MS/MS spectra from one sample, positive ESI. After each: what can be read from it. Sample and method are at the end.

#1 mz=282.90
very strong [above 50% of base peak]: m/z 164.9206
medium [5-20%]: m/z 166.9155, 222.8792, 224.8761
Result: Likely inorganic or metal-containing ion. (p = 0.80). Retention 37 s.

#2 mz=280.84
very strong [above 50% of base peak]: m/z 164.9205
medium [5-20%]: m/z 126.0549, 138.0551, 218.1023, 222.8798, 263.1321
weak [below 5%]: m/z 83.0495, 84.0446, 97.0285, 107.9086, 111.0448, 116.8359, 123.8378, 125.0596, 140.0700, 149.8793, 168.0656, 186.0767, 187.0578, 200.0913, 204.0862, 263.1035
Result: No formula scored well. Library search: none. Retention 39 s.

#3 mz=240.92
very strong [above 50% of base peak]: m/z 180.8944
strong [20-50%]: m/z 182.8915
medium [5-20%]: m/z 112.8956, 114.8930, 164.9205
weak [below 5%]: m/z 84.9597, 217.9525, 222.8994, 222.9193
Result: Likely inorganic or metal-containing ion. (p = 0.65). Retention 36 s.

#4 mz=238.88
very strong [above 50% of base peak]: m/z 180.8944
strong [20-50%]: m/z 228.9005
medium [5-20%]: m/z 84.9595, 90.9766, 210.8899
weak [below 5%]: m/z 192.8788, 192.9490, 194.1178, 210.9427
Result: Likely inorganic or metal-containing ion. (p = 0.65). Retention 36 s.

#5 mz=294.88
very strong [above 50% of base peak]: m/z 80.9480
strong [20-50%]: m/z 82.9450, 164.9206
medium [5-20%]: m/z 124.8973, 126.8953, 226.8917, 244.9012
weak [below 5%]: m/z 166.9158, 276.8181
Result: Likely inorganic or metal-containing ion. (p = 0.80). Retention 38 s.

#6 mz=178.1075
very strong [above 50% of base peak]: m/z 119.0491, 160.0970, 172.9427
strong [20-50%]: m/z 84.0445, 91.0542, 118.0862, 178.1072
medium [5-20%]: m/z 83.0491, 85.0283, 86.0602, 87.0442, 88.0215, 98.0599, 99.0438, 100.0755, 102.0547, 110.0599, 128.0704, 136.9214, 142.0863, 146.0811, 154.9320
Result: Fragments with one fitting formula: 160.0970 C7H14NO3+, 146.0811 C6H12NO3+, 118.0862 C5H12NO2+, 102.0547 C4H8NO2+, 100.0755 C5H10NO+, 87.0442 C4H7O2+, 86.0602 C4H8NO+. No formula scored well. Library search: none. Retention 41 s.

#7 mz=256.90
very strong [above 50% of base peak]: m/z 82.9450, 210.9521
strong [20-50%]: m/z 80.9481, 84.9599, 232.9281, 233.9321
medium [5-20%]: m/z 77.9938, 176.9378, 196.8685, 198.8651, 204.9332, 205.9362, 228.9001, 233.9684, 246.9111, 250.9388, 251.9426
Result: Likely inorganic or metal-containing ion. (p = 0.65). Retention 36 s.

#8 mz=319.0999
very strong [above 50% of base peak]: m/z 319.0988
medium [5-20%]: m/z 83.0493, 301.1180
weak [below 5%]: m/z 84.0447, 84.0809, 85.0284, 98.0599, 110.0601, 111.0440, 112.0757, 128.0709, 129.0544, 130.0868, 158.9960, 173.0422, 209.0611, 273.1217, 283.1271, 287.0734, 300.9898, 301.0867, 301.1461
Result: Fragments with one fitting formula: 130.0868 C6H12NO2+, 129.0544 C6H9O3+, 128.0709 C6H10NO2+, 112.0757 C6H10NO+, 111.0440 C6H7O2+, 110.0601 C6H8NO+, 98.0599 C5H8NO+, 85.0284 C4H5O2+, 84.0809 C5H10N+, 84.0447 C4H6NO+, 83.0493 C5H7O+. No formula scored well. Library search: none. Retention 42 s.

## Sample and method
Source given for the study: environmental samples
Acquired on: Q Exactive
Preparation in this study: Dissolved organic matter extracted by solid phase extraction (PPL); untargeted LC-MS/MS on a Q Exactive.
This injection: extract: solid phase extraction PPL; setting: coral reef incubation experiment; material: coral reef dissolved organic matter (PPL extract)
Title: Coral reef DOM - REACTOME Hawaii 2017
